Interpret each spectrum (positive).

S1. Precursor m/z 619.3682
strong (>30%): 321.1787
medium (5-30%): 70.0647 [C4H8N+] 86.0968 [C5H12N+] 120.0809 [C8H10N+] 224.1266
weak (<5%): 183.1503 [C10H19N2O+] 344.1816
Call: Likely 1-[2-(octanoylamino)acetyl]pyrrolidine-2-carboxylic acid, CCCCCCCC(=O)NCC(=O)N1CCCC1C(=O)O or a close isomer (C15H26N2O4, [2M+Na]+). Class: Carboxylic acids and derivatives. This ion alone may not settle the call. Observed at 430 s.

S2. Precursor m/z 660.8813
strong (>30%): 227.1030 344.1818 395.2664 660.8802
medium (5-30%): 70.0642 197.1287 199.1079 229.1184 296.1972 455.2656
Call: Fragments with one fitting formula: 70.0642 C4H8N+. Observed at 438 s.

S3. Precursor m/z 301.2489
strong (>30%): 84.0804 [C5H10N+] 129.1024 [C6H13N2O+] 301.2490 [precursor]
medium (5-30%): 116.0707 [C5H10NO2+] 147.1128 [C6H15N2O2+]
weak (<5%): 95.0849 [C7H11+] 283.2380 [C16H31N2O2+ (loss of H2O)]
Call: Tentatively Lys-C10:0, CCCCCCCCCC(=O)NC(CCCCN)C(=O)O or a related isomer (C16H32N2O3, [M+H]+). Observed at 431 s.
Ranked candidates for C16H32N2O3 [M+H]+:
- Lys-C10:0, CCCCCCCCCC(=O)NC(CCCCN)C(=O)O, p=0.48
- none of these, p=0.52

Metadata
Sample origin: Burkholderia dolosa
Mass spectrometer: impact II
Preparation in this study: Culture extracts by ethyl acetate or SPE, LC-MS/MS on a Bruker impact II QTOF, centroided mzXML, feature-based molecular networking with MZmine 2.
Strain: AU0645
Extract: solid-phase extraction
Medium: LB
Time: 48 h
Project: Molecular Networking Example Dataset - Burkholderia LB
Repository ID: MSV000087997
